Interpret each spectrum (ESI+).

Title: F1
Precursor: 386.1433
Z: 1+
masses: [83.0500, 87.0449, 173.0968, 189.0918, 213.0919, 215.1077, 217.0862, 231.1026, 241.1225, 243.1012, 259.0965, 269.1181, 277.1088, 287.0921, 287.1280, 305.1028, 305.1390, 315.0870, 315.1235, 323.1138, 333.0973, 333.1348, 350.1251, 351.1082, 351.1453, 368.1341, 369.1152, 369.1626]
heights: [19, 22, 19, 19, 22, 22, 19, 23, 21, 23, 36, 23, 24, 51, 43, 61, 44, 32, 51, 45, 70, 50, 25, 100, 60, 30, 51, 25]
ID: Neutral losses: H2O to 368.1341, H2O + NH3 to 351.1082. Low-mass fragments fit 87.0449 C4H7O2+, 83.0500 C5H7O+. Ranked ion formulas (unconfirmed): C17H24NO9+ 0.50. RT = 172 s

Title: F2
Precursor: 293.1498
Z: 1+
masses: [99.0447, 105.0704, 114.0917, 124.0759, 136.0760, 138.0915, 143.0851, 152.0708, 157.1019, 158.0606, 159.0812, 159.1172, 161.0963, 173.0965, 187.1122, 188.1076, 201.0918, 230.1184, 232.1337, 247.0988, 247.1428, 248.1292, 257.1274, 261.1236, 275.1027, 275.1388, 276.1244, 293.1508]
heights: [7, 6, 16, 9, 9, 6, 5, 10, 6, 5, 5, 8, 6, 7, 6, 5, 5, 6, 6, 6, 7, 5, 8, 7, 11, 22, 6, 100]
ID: C15H21N2O4+; most likely C15H20N2O4 as [M+H]+. No structure assigned. RT = 172 s.
Annotated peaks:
- m/z 293.1508 C15H21N2O4+ precursor
- m/z 276.1244 C15H18NO4+ (loss of NH3)
- m/z 261.1236 C14H17N2O3+ (loss of CH4O)
- m/z 248.1292 C14H18NO3+ (loss of CH3NO)
- m/z 232.1337 C14H18NO2+ (loss of CH3NO2)
- m/z 230.1184 C14H16NO2+ (loss of CH5NO2)
- m/z 201.0918 C13H13O2+ (loss of C2H8N2O2)
- m/z 188.1076 C12H14NO+ (loss of C3H7NO3)
- m/z 187.1122 C13H15O+ (loss of C2H6N2O3)
- m/z 173.0965 C12H13O+ (loss of C3H8N2O3)
- m/z 161.0963 C11H13O+ (loss of C4H8N2O3)
- m/z 159.1172 C12H15+ (loss of C3H6N2O4)
- m/z 159.0812 C11H11O+ (loss of C4H10N2O3)
- m/z 158.0606 C10H8NO+ (loss of C5H13NO3)
- m/z 157.1019 C12H13+ (loss of C3H8N2O4)
- m/z 152.0708 C8H10NO2+ (loss of C7H11NO2)
- m/z 138.0915 C8H12NO+ (loss of C7H9NO3)
- m/z 136.0760 C8H10NO+ (loss of C7H11NO3)
- m/z 124.0759 C7H10NO+ (loss of C8H11NO3)
- m/z 114.0917 C6H12NO+ (loss of C9H9NO3)
- m/z 105.0704 C8H9+ (loss of C7H12N2O4)
- m/z 99.0447 C5H7O2+ (loss of C10H14N2O2)

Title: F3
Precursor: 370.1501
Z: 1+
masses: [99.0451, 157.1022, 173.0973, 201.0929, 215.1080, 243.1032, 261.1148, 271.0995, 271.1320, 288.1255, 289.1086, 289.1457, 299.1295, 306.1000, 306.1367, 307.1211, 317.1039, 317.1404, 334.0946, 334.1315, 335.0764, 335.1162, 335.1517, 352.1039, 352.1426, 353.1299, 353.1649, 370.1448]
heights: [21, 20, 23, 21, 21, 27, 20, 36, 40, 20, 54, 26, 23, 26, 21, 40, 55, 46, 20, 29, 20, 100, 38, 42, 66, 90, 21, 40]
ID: C17H24NO8+; most likely C17H20O8 as [M+NH4]+. No structure assigned. RT = 172 s

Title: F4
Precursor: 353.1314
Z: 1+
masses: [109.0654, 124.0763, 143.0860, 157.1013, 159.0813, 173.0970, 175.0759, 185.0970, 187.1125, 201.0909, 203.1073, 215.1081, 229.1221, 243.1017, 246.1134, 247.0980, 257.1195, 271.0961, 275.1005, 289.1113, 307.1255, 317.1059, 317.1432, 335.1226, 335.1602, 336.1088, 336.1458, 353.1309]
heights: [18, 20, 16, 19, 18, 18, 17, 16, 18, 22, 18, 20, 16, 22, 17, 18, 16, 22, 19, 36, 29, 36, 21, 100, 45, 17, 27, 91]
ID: Reads as metal adduct ion. RT = 173 s

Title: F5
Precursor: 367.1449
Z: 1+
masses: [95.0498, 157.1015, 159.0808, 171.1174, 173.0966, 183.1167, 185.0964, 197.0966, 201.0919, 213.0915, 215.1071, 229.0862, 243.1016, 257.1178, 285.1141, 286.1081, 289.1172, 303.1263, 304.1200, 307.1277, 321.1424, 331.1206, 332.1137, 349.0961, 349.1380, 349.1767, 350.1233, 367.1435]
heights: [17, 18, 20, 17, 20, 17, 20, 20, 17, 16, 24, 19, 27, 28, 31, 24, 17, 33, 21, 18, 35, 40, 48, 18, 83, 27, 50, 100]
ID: Low-mass fragments fit 171.1174 C13H15+, 157.1015 C12H13+, 95.0498 C6H7O+. RT = 174 s

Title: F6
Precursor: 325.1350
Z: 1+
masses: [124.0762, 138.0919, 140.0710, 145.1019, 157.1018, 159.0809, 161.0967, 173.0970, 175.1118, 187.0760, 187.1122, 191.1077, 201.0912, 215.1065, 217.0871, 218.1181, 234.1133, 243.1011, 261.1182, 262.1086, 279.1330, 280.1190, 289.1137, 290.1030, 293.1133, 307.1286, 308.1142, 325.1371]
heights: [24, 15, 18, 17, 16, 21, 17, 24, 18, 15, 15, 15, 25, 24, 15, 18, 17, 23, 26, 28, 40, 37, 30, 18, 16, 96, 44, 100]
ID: Reads as calcium adduct ion (CaC10H27N3O4S+). RT = 174 s

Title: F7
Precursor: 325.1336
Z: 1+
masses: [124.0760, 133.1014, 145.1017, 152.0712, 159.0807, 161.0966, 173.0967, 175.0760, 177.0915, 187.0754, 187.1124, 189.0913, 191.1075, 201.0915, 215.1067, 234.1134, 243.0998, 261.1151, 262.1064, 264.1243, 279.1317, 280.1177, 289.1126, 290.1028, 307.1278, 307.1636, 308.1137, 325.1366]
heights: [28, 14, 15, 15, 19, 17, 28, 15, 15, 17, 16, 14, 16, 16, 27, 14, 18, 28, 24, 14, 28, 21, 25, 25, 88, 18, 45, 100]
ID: Reads as calcium adduct ion (CaC10H27N3O4S+). RT = 176 s

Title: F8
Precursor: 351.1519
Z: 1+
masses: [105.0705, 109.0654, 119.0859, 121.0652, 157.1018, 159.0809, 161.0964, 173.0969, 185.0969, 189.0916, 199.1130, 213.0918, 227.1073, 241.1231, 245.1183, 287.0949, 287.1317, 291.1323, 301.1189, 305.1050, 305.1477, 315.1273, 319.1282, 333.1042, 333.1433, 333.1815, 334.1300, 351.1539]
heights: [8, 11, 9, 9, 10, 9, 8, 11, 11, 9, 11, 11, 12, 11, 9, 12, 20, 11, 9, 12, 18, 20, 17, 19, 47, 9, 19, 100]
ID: Reads as metal adduct ion. RT = 176 s

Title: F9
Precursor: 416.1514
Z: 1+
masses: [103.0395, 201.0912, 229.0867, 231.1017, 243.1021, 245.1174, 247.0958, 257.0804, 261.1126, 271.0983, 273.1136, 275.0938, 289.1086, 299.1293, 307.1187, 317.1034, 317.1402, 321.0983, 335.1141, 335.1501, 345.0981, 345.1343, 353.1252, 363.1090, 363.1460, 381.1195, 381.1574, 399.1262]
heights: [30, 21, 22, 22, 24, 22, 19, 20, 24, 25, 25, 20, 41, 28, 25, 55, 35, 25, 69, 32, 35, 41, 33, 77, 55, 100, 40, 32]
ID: Neutral losses: NH3 to 399.1262. Low-mass fragments fit 103.0395 C4H7O3+. RT = 177 s

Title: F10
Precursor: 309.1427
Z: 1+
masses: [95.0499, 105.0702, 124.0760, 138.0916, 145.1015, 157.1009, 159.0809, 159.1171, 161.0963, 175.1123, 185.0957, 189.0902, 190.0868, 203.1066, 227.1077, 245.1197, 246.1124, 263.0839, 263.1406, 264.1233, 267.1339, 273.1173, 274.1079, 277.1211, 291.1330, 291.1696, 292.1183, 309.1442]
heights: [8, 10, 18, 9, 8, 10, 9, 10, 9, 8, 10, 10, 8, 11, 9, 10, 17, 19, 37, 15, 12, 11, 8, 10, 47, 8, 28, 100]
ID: The ion is C15H21N2O5+. RT = 179 s.
Annotated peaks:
- m/z 309.1442 C15H21N2O5+ precursor
- m/z 292.1183 C15H18NO5+ (loss of NH3)
- m/z 274.1079 C15H16NO4+ (loss of H2O + NH3)
- m/z 267.1339 C13H19N2O4+ (loss of C2H2O)
- m/z 264.1233 C14H18NO4+ (loss of CH3NO)
- m/z 263.1406 C14H19N2O3+ (loss of CH2O2)
- m/z 246.1124 C14H16NO3+ (loss of CH5NO2)
- m/z 203.1066 C13H15O2+ (loss of C2H6N2O3)
- m/z 190.0868 C11H12NO2+ (loss of C4H9NO3)
- m/z 175.1123 C12H15O+ (loss of C3H6N2O4)
- m/z 161.0963 C11H13O+ (loss of C4H8N2O4)
- m/z 159.1171 C12H15+ (loss of C3H6N2O5)
- m/z 159.0809 C11H11O+ (loss of C4H10N2O4)
- m/z 157.1009 C12H13+ (loss of C3H8N2O5)
- m/z 145.1015 C11H13+ (loss of C4H8N2O5)
- m/z 138.0916 C8H12NO+ (loss of C7H9NO4)
- m/z 124.0760 C7H10NO+ (loss of C8H11NO4)
- m/z 105.0702 C8H9+
- m/z 95.0499 C6H7O+

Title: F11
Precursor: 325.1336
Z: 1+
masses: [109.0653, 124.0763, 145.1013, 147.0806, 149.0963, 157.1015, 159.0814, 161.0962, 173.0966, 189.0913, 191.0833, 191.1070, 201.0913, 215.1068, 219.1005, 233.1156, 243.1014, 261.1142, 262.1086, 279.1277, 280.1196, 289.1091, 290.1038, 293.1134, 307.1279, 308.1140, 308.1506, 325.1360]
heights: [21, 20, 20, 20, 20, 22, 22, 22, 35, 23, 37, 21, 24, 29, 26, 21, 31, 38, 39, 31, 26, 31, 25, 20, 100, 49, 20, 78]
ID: Low-mass fragments fit 157.1015 C12H13+, 145.1013 C11H13+, 124.0763 C7H10NO+, 109.0653 C7H9O+. RT = 181 s

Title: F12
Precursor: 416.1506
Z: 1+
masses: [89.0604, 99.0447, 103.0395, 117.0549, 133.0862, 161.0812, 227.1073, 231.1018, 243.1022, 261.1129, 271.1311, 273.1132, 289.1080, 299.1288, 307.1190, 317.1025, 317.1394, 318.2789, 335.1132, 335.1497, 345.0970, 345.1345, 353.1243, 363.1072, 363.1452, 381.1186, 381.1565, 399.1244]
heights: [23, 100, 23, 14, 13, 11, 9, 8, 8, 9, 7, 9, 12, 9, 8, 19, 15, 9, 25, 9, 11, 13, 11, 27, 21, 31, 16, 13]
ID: Neutral losses: NH3 to 399.1244. Low-mass fragments fit 117.0549 C5H9O3+, 103.0395 C4H7O3+, 99.0447 C5H7O2+, 89.0604 C4H9O2+. Possible markers: 89.0604 (polyethylene glycol unit). RT = 182 s

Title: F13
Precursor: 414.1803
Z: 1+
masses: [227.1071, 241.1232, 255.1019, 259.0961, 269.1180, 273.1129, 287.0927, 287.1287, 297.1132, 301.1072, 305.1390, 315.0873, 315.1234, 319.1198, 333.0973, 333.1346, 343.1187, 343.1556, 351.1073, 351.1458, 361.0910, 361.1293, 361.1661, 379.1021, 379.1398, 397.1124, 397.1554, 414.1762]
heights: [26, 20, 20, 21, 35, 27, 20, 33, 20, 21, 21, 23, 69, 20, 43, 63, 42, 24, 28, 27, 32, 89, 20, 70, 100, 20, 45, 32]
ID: Reads as metal adduct ion. RT = 183 s

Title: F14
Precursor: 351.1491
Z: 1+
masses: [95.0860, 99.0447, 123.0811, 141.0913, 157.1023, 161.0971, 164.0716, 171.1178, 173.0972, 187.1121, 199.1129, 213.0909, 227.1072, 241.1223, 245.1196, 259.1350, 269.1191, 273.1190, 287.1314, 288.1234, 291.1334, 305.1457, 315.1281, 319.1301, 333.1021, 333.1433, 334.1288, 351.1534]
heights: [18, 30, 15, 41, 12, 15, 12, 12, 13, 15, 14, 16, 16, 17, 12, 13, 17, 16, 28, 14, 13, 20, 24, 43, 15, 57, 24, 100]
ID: Neutral losses: 2 H2O to 315.1281, CH2O2 to 305.1457. Low-mass fragments fit 171.1178 C13H15+, 157.1023 C12H13+, 123.0811 C8H11O+, 99.0447 C5H7O2+, 95.0860 C7H11+. RT = 184 s

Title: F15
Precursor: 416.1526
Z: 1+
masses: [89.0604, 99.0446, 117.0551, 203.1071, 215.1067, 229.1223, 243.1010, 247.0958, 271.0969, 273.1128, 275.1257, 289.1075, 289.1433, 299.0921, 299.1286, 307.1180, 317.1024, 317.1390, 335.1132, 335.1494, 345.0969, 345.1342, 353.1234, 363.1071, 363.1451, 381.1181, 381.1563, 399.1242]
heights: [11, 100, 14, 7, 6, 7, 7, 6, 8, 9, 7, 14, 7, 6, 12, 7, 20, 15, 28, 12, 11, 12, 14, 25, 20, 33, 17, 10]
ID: Neutral losses: H2O + NH3 to 381.1181. Low-mass fragments fit 117.0551 C5H9O3+, 99.0446 C5H7O2+, 89.0604 C4H9O2+. RT = 184 s

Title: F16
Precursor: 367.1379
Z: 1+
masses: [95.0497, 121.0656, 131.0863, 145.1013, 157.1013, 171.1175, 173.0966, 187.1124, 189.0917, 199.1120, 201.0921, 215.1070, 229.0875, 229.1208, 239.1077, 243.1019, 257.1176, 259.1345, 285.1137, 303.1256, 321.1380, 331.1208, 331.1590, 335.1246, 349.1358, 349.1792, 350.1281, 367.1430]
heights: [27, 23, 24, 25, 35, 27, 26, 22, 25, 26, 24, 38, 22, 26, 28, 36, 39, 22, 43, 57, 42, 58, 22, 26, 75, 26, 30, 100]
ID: Low-mass fragments fit 171.1175 C13H15+, 157.1013 C12H13+, 145.1013 C11H13+, 131.0863 C10H11+, 121.0656 C8H9O+, 95.0497 C6H7O+. RT = 187 s

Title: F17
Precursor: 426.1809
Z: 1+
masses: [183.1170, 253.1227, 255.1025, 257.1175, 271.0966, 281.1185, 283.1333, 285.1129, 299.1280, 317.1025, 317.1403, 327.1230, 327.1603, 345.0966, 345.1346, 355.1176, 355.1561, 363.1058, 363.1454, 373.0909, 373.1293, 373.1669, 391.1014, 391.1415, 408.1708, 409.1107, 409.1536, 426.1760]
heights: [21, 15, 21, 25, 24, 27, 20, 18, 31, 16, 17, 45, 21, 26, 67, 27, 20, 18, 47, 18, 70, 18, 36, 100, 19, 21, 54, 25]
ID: Neutral losses: H2O to 408.1708. RT = 187 s

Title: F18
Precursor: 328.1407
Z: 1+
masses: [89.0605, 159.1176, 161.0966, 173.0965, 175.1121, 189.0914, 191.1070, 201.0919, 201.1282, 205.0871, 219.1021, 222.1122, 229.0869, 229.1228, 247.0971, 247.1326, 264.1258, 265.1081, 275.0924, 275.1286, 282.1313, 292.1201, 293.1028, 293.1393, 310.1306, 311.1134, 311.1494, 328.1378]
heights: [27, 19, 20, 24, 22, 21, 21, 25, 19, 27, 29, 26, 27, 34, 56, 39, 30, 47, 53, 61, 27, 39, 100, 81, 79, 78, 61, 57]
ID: Neutral losses: H2O to 310.1306, 2 H2O to 292.1201, CH2O2 + H2O to 264.1258. Low-mass fragments fit 89.0605 C4H9O2+. Possible markers: 89.0605 (polyethylene glycol unit). RT = 189 s

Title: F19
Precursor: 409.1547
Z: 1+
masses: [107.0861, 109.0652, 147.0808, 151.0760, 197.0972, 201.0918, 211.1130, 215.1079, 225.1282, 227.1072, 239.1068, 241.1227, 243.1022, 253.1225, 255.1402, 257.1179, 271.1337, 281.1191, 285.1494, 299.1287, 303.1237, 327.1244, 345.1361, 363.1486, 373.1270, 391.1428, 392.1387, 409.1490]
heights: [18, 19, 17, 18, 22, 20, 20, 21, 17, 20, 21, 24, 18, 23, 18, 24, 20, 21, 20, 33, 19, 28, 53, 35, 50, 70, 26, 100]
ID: Low-mass fragments fit 109.0652 C7H9O+, 107.0861 C8H11+. RT = 189 s

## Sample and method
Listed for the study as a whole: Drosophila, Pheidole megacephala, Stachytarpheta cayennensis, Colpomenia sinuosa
Acquired on: Q Exactive
Material: seawater dissolved organic matter
Extract: methanol (100%)
Method: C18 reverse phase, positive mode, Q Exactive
Latitude and longitude as deposited: 21.64 N, 158.07 W
Title: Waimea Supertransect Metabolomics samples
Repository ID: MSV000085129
